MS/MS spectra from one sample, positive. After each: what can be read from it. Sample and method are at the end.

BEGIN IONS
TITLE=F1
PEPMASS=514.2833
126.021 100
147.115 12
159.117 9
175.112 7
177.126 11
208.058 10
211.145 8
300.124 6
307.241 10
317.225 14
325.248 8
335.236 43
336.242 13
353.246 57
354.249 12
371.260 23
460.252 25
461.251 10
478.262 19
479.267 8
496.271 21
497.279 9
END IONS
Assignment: [M+H]+ of C26H43NO7S; best candidate, uncertain: 7-oxo-taurodeoxycholate, CC(CCC(=O)NCCS(=O)(=O)O)C1CCC2C3C(=O)CC4CC(O)CCC4(C)C3CC(O)C12C. Likely class: Steroids and steroid derivatives. Elutes at 4.2 min.
Peaks:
  126.021: C2H8NO3S+
  147.115: C11H15+
  177.126: C12H17O+
  208.058: C10H10NO4+
  211.145: C16H19+
  300.124: C14H22NO4S+
  307.241: C23H31+
  317.225: C24H29+
  371.260: C21H39O3S+
  461.251: C23H41O7S+ (loss of C3H3N)
  496.271: C26H42NO6S+ (loss of H2O)
Candidates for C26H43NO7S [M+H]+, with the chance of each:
  7-oxo-taurodeoxycholate, CC(CCC(=O)NCCS(=O)(=O)O)C1CCC2C3C(=O)CC4CC(O)CCC4(C)C3CC(O)C12C (0.66)
  other (0.34)

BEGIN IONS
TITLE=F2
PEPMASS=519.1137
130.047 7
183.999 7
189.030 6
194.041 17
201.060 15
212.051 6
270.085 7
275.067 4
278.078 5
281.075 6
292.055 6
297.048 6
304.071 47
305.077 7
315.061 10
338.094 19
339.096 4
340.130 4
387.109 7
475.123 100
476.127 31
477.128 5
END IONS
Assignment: Ion C20H24N4NaO9S+, likely [M+Na]+ of C20H24N4O9S; structure open. Likely class: Carboxylic acids and derivatives. This ion alone may not settle the call. Elutes at 2.9 min.
Peaks:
  130.047: C3H9NNaO3+
  194.041: C7H9NNaO4+
  475.123: C19H24N4NaO7S+ (loss of CO2)

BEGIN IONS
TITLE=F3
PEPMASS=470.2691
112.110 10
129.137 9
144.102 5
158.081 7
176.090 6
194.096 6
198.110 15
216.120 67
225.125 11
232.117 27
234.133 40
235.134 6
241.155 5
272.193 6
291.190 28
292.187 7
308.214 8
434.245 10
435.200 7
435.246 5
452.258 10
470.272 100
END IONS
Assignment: Precursor loses 2 H2O to 434.245, C6H10O5 to 308.214. Low-mass fragments fit 158.081 C7H12NO3+, 129.137 C7H17N2+. Formula: undetermined. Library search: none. Elutes at 0.2 min.

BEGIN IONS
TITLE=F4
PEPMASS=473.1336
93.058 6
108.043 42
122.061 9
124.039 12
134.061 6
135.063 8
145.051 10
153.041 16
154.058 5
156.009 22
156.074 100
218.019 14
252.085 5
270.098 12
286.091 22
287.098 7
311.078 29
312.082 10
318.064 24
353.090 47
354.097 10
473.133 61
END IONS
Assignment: Precursor loses C6H10O5 to 311.078. Low-mass fragments fit 124.039 C6H6NO2+. Formula: undetermined. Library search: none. Elutes at 3.2 min.

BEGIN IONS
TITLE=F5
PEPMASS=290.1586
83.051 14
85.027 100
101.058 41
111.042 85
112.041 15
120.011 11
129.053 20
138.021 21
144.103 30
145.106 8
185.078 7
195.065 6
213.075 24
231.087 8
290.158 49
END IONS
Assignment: Composition C13H24NO6+; not identified further. This scan alone may not settle the call. Elutes at 0.6 min.
Peaks:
  85.027: C4H5O2+
  101.058: C5H9O2+
  129.053: C6H9O3+
  213.075: C10H13O5+ (loss of C3H11NO)
  290.158: C13H24NO6+ (precursor)

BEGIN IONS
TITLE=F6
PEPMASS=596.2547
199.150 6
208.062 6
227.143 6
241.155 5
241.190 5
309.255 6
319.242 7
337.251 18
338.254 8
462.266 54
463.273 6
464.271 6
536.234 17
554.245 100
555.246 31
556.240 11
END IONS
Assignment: Ion C26H46NO10S2+, likely [M+H]+ of C26H45NO10S2; structure open. Elutes at 4.0 min.

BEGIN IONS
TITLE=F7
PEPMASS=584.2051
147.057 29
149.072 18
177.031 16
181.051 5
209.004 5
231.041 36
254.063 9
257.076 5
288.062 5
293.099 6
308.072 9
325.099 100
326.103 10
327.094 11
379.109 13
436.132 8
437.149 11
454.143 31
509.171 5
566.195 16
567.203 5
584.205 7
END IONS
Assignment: Ion formula probably C21H38N5O10S2+. Elutes at 1.8 min.
Peaks:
  147.057: C5H11N2OS+
  181.051: C6H13O4S+
  254.063: C11H12NO6+
  509.171: C19H33N4O8S2+ (loss of C2H5NO2)
  584.205: C21H38N5O10S2+ (precursor)

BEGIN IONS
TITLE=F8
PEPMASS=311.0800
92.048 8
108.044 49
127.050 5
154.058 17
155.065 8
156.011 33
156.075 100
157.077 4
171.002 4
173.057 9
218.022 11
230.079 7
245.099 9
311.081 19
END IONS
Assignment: Likely Sulfadimethoxine, COc1cc(NS(=O)(=O)c2ccc(N)cc2)nc(OC)n1 (C12H14N4O4S, [M+H]+). Likely class: Benzene and substituted derivatives. Elutes at 3.9 min.
Peaks:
  92.048: C6H6N+ from *c1ccc(N)cc1
  108.044: C6H6NO+
  156.011: C6H6NO2S+ from *S(=O)(=O)c1ccc(N)cc1
  156.075: C6H10N3O2+ from *Nc1cc(OC)nc(OC)n1
  218.022: C6H8N3O4S+ from *S(=O)(=O)Nc1cc(OC)nc(OC)n1
  311.081: C12H15N4O4S+ (precursor)
Candidates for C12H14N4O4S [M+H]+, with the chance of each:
  Sulfadimethoxine, COc1cc(NS(=O)(=O)c2ccc(N)cc2)nc(OC)n1 (0.78)
  sulphamoprine, COc1cc(OC)nc(NS(=O)(=O)c2ccc(N)cc2)n1 (0.09)
  Sulfadoxine, COc1ncnc(NS(=O)(=O)c2ccc(N)cc2)c1OC (0.05)
  other (0.08)

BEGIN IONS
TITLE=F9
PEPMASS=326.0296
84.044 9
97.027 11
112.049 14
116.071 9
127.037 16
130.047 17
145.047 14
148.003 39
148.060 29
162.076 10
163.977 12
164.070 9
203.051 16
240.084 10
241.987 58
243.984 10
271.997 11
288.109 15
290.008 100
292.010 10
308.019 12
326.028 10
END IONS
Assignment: Ion C8H17KNO8S+, likely [M+K]+ of C8H17NO8S; structure open. This ion alone may not settle the call. Elutes at 0.3 min.
Peaks:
  84.044: C4H6NO+
  97.027: C5H5O2+
  127.037: C6H7O3+
  148.060: C5H10NO4+
  163.977: C2H7KNO3S+
  241.987: C7H9KNO4S+ (loss of CH8O4)
  243.984: C6H7KNO7+ (loss of C2H10OS)
  271.997: C8H11KNO5S+ (loss of 3 H2O)
  290.008: C8H13KNO6S+ (loss of 2 H2O)
  308.019: C8H15KNO7S+ (loss of H2O)
  326.028: C8H17KNO8S+ (precursor)

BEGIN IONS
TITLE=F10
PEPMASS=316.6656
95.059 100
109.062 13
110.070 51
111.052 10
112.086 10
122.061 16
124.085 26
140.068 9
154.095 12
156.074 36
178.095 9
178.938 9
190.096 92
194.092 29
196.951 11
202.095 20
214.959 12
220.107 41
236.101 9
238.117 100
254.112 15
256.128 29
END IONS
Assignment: Low-mass fragments fit 110.070 C5H8N3+, 95.059 C5H7N2+. Often a marker: 110.070 (histidine immonium); isomers are possible. Formula: undetermined. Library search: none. Elutes at 0.2 min.

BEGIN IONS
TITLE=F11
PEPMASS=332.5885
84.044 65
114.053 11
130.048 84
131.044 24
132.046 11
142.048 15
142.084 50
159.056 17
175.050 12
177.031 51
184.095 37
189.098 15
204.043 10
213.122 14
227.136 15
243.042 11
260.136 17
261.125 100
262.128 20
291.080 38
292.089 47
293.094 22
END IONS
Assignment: Low-mass fragments fit 130.048 C5H8NO3+, 84.044 C4H6NO+. Often a marker: 84.044 (glutamate or glutamine fragment); isomers are possible. Formula: undetermined. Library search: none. Elutes at 0.7 min.

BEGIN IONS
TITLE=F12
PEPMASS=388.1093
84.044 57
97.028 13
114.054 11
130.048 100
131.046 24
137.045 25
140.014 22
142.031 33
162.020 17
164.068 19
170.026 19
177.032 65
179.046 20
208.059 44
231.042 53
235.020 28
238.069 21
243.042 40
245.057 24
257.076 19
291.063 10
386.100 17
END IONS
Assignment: Low-mass fragments fit 130.048 C5H8NO3+, 114.054 C5H8NO2+, 84.044 C4H6NO+. Often a marker: 84.044 (glutamate or glutamine fragment); isomers are possible. Formula: undetermined. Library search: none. Elutes at 0.3 min.

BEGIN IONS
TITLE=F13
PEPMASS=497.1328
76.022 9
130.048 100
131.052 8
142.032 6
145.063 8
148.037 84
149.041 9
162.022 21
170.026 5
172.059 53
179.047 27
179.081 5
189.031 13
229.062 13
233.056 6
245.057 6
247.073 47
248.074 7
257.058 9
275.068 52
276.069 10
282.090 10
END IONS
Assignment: Ion C20H25N4O9S+, likely [M+H]+ of C20H24N4O9S; structure open. Likely class: Carboxylic acids and derivatives. Elutes at 2.9 min.
Peaks:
  76.022: C2H6NS+
  130.048: C5H8NO3+
  142.032: C6H8NOS+
  145.063: C10H9O+
  148.037: C8H6NO2+
  162.022: C8H6N2S+•
  170.026: C7H8NO2S+
  172.059: C7H10NO4+
  233.056: C8H13N2O4S+
Candidates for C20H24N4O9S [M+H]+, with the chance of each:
  CC(=O)NC(CCC(=O)NC(CSC(=O)c1ccccc1NC=O)C(=O)NCC(=O)O)C(=O)O (in silico) (0.10)
  other (0.90)

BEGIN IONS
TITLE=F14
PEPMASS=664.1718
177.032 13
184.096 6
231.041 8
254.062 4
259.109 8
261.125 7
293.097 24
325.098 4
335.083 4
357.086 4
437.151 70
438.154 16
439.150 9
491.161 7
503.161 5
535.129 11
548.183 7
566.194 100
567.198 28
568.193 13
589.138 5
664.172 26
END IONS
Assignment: Tentative formulas, best first: C37H31NO9P+ 0.10. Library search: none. Elutes at 0.7 min.

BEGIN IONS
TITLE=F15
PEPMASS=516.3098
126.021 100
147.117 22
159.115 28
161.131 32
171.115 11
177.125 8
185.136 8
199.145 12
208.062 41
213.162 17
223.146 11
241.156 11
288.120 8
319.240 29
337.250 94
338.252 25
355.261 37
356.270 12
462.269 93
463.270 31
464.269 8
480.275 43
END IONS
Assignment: Low-mass fragments fit 171.115 C13H15+, 161.131 C12H17+, 159.115 C12H15+. Formula: undetermined. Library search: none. Elutes at 4.0 min.

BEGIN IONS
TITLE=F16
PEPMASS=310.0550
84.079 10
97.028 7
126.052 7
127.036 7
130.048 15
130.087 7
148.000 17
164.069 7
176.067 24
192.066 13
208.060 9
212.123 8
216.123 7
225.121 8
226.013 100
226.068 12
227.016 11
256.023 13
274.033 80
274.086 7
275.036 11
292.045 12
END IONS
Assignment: Ion C8H17NNaO8S+, likely [M+Na]+ of C8H17NO8S; structure open. Elutes at 0.2 min.
Peaks:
  97.028: C5H5O2+
  126.052: C4H9NNaO2+
  127.036: C4H8NaO3+
  130.048: C5H8NO3+
  192.066: C7H14NO3S+
  292.045: C8H15NNaO7S+ (loss of H2O)
Candidates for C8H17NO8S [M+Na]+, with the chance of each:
  O=C(CNCCS(=O)(=O)O)C(O)C(O)C(O)CO (0.11)
  O=CC(NCCS(=O)(=O)O)C(O)C(O)C(O)CO (in silico) (0.11)
  O=S(=O)(O)CCNC1C(O)OC(CO)C(O)C1O (in silico) (0.04)
  other (0.74)

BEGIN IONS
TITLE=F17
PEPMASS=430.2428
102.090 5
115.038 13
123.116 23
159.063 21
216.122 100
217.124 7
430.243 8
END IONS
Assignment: Likely COC(=O)CCC(=O)OCCN1C(C)(C)CC(OC(=O)CCC(=O)OC)CC1(C)C (C21H35NO8, [M+H]+). Likely class: Carboxylic acids and derivatives. Elutes at 3.4 min.
Peaks:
  102.090: C5H12NO+
  115.038: C5H7O3+ from *C(=O)CCC(=O)OC
  123.116: C9H15+
  159.063: C7H11O4+ from *CCOC(=O)CCC(=O)OC
  216.122: C10H18NO4+
  430.243: C21H36NO8+ (precursor)
Candidates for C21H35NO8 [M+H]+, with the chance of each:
  COC(=O)CCC(=O)OCCN1C(C)(C)CC(OC(=O)CCC(=O)OC)CC1(C)C (0.78)
  other (0.22)

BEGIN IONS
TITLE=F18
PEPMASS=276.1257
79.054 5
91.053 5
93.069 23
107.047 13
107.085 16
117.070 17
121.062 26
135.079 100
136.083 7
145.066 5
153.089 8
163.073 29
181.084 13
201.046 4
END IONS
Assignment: Ion formula probably C12H22NO4S+. Elutes at 2.8 min.
Peaks:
  79.054: C6H7+
  91.053: C7H7+
  93.069: C7H9+
  107.085: C8H11+
  117.070: C9H9+
  135.079: C9H11O+
  153.089: C9H13O2+
  163.073: C10H11O2+
  181.084: C10H13O3+ (loss of C2H9NOS)

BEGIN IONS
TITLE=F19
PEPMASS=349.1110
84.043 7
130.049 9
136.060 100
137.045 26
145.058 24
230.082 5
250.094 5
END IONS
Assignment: Low-mass fragments fit 130.049 C5H8NO3+, 84.043 C4H6NO+. Formula: undetermined. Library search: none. Elutes at 0.5 min.

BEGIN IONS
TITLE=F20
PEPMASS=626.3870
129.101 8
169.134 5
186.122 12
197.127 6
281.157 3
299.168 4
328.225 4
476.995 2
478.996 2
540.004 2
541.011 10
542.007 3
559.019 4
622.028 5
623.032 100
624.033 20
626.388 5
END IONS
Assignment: Ion C29H52N7O8+, likely [M+H]+ of C29H51N7O8; structure open. Much of the strong signal is not assigned to this ion. Elutes at 3.1 min.

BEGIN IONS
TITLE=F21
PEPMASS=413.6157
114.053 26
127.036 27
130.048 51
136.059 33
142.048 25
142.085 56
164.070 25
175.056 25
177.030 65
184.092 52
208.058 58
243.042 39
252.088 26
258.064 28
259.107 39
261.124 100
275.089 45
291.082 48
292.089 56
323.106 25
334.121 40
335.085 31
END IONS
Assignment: Low-mass fragments fit 142.085 C7H12NO2+, 142.048 C6H8NO3+, 130.048 C5H8NO3+. Formula: undetermined. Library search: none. Elutes at 0.8 min.

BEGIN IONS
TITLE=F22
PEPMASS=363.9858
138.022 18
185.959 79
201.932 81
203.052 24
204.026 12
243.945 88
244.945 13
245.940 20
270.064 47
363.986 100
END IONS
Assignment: Reads as inorganic or metal-containing ion. Elutes at 0.2 min.

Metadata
Sample origin: Mus musculus
Acquired on: impact
Preparation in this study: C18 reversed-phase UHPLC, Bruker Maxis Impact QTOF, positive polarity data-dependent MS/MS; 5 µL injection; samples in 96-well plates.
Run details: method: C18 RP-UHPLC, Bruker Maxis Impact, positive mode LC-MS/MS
Keywords: GNPS, Metabolomics, mus musculus
